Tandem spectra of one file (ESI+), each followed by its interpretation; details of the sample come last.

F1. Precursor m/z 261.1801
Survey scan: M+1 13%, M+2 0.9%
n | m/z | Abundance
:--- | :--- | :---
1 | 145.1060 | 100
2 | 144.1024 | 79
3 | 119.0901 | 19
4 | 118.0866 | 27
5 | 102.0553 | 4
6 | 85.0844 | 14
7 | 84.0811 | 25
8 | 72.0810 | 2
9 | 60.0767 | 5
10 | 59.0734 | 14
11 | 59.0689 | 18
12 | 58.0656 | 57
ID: No formula scored well. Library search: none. It comes off at 10.0 min. Collision energy 53.

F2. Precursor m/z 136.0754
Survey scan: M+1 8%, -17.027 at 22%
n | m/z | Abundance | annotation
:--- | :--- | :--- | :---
1 | 120.0529 | 23 | 
2 | 119.0688 | 4 | 
3 | 119.0495 | 3 | 
4 | 110.0604 | 39 | C6H8NO+ loss of C2H2
5 | 108.0528 | 17 | 
6 | 107.0496 | 4 | C7H7O+ loss of CH3N
7 | 96.0446 | 15 | C5H6NO+ loss of C3H4
8 | 94.0654 | 46 | C6H8N+ loss of C2H2O
9 | 94.0416 | 3 | 
10 | 93.0576 | 7 | 
11 | 92.0578 | 100 | 
12 | 91.0545 | 28 | C7H7+ loss of CH3NO
13 | 79.0420 | 6 | 
14 | 78.0340 | 3 | 
15 | 67.0545 | 5 | C5H7+ loss of C3H3NO
16 | 66.0423 | 13 | 
17 | 65.0389 | 27 | C5H5+ loss of C3H5NO
18 | 53.0391 | 6 | C4H5+ loss of C4H5NO
ID: The ion is C8H10NO+. It comes off at 10.1 min. Collision energy 53.

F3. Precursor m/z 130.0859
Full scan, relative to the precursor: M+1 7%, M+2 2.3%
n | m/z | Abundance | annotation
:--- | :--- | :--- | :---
1 | 91.0545 | 100 | 
2 | 86.0967 | 24 | C5H12N+ loss of CO2
3 | 84.0811 | 5 | C5H10N+ loss of CH2O2
4 | 69.0700 | 3 | 
5 | 65.0389 | 23 | C5H5+ loss of CH7NO2
6 | 59.0734 | 17 | 
7 | 58.0656 | 51 | C3H8N+ loss of C3H4O2
ID: The ion is C6H12NO2+. It comes off at 10.1 min. Collision energy 53.

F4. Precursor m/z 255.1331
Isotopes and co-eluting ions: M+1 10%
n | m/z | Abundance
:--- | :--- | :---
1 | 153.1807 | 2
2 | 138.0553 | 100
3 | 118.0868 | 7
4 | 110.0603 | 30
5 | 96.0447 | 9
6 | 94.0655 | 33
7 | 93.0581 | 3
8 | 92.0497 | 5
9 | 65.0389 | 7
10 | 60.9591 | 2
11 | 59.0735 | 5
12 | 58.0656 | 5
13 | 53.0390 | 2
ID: Formula candidates: C12H19N2O4+ (score 0.88, explains 93%). If right, neutral C12H18N2O4, [M+H]+. If C12H19N2O4+: fragment formulas: 138.0553 C7H8NO2+, 118.0868 C5H12NO2+, 110.0603 C6H8NO+, 96.0447 C5H6NO+, 94.0655 C6H8N+, 92.0497 C6H6N+, 65.0389 C5H5+, 58.0656 C3H8N+. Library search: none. It comes off at 10.1 min. Collision energy 53.

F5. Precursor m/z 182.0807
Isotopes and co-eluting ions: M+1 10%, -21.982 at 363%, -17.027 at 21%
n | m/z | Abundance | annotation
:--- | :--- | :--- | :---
1 | 165.0553 | 9 | C9H9O3+ loss of NH3
2 | 147.0449 | 9 | C9H7O2+ loss of H2O + NH3
3 | 136.0854 | 6 | 
4 | 136.0762 | 42 | C8H10NO+ tyrosine immonium
5 | 123.0526 | 6 | 
6 | 123.0446 | 31 | C7H7O2+ loss of C2H5NO
7 | 119.0494 | 25 | C8H7O+ loss of CH5NO2
8 | 107.0494 | 17 | C7H7O+ hydroxybenzyl
9 | 95.0495 | 39 | C6H7O+ from *c1ccc(O)cc1
10 | 91.0545 | 100 | C7H7+ benzyl/tropylium
11 | 65.0388 | 10 | C5H5+
ID: [M+H]+ of C9H11NO3, probably Tyrosine, NC(Cc1ccc(O)cc1)C(=O)O. Class: Carboxylic acids and derivatives. It comes off at 10.2 min. Collision energy 53.
Ranked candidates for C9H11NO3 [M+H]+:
  Tyrosine, NC(Cc1ccc(O)cc1)C(=O)O, p=0.89
  none of these, p=0.11

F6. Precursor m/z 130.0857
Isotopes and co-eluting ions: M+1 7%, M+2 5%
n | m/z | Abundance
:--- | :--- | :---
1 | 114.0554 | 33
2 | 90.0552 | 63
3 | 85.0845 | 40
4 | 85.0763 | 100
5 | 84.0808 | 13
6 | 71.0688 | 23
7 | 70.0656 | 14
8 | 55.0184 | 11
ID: Tentative composition C6H12NO2+. Some main peaks are unassigned, so the spectrum may be mixed. It comes off at 10.3 min. Collision energy 53.

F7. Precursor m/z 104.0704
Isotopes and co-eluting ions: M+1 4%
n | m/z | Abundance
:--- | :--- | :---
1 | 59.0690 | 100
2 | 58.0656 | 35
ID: Likely formula C4H9NO2 ([M+H]+, ion C4H10NO2+). Some main peaks are unassigned, so the spectrum may be mixed. It comes off at 10.4 min. Collision energy 53.

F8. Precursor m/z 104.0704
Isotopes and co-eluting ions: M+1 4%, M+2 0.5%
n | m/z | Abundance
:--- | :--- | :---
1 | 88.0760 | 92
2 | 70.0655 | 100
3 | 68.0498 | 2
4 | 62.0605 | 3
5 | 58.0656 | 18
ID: Likely formula C4H9NO2 ([M+H]+, ion C4H10NO2+). It comes off at 10.4 min. Collision energy 53.

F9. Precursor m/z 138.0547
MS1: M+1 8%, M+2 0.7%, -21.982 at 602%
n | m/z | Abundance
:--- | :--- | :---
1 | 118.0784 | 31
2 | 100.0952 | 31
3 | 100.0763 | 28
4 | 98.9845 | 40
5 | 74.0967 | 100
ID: The ion is C7H8NO2+. Some main peaks are unassigned, so the spectrum may be mixed. It comes off at 10.5 min. Collision energy 53.

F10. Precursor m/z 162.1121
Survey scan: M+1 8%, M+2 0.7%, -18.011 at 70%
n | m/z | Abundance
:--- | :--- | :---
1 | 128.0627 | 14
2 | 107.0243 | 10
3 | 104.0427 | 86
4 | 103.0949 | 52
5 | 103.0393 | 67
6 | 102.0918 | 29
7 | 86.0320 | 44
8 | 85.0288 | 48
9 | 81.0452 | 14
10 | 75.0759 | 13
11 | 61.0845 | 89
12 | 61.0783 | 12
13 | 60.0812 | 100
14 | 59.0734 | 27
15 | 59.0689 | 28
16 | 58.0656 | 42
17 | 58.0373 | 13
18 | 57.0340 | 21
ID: The ion is C7H16NO3+. Some main peaks are unassigned, so the spectrum may be mixed. It comes off at 10.6 min. Collision energy 53.

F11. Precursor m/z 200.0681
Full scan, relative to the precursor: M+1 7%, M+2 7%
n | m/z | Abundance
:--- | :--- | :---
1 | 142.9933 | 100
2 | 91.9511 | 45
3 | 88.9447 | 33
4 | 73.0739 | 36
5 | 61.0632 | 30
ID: The ion is C7H15KNO3+. Another ion of the same compound would help confirm this. Some main peaks are unassigned, so the spectrum may be mixed. It comes off at 10.7 min. Collision energy 53.

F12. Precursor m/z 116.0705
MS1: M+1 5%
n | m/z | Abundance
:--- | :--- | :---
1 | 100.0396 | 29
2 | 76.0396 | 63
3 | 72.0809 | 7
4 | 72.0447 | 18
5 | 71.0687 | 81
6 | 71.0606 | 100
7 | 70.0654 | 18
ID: Likely formula C5H9NO2 ([M+H]+, ion C5H10NO2+). Some main peaks are unassigned, so the spectrum may be mixed. It comes off at 10.9 min. Collision energy 53.

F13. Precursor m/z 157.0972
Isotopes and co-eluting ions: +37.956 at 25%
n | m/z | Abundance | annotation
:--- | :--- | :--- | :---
1 | 157.0977 | 19 | C7H13N2O2+ (precursor)
2 | 116.0710 | 20 | C5H10NO2+ loss of C2H3N
3 | 70.0654 | 100 | C4H8N+ loss of C3H5NO2
ID: Likely formula C7H12N2O2 ([M+H]+, ion C7H13N2O2+). It comes off at 10.9 min. Collision energy 53.

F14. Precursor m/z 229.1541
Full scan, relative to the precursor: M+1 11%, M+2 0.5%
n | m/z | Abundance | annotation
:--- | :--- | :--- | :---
1 | 143.0903 | 22 | 
2 | 142.0868 | 15 | C7H12NO2+ loss of C4H9NO
3 | 125.0799 | 4 | 
4 | 124.0090 | 2 | 
5 | 112.9828 | 3 | 
6 | 97.0842 | 7 | 
7 | 96.0811 | 10 | C6H10N+
8 | 84.0810 | 4 | C5H10N+
9 | 71.0687 | 50 | 
10 | 70.0654 | 100 | C4H8N+ pyrrolinium (proline/pyrrolidine immonium)
11 | 69.0577 | 2 | 
12 | 68.0499 | 6 | C4H6N+
13 | 61.0844 | 4 | 
14 | 60.0811 | 11 | C3H10N+ protonated trimethylamine
15 | 59.0689 | 8 | 
16 | 58.0656 | 25 | C3H8N+
ID: [M]+ of C11H21N2O3, probably Tmap, CC(C(=O)N1CCCC1C(=O)[O-])[N+](C)(C)C. Class: Carboxylic acids and derivatives. It comes off at 11.0 min. Collision energy 53.
Ranked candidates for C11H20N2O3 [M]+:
  Tmap, CC(C(=O)N1CCCC1C(=O)[O-])[N+](C)(C)C, p=0.75
  none of these, p=0.25

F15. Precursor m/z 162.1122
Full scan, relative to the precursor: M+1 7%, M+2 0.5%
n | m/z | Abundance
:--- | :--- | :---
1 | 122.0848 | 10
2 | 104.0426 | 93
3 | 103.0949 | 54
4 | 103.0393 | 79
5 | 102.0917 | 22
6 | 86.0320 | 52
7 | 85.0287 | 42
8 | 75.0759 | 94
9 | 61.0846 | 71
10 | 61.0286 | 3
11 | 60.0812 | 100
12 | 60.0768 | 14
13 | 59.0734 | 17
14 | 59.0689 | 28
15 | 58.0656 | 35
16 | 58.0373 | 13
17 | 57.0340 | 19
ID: The ion is C7H16NO3+. Some main peaks are unassigned, so the spectrum may be mixed. It comes off at 11.0 min. Collision energy 53.

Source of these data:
Organism or sample type: Rattus norvegicus
Acquired on: Thermo Q Exactive Orbitrap
Preparation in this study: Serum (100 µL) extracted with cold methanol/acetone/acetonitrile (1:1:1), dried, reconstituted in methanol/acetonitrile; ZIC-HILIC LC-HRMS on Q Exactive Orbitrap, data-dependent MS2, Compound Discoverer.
Run details: material: serum; dose: 15 mg/kg/day; health: chronic social isolation (depression model); time: 3 weeks treatment; treatment: fluoxetine
Project: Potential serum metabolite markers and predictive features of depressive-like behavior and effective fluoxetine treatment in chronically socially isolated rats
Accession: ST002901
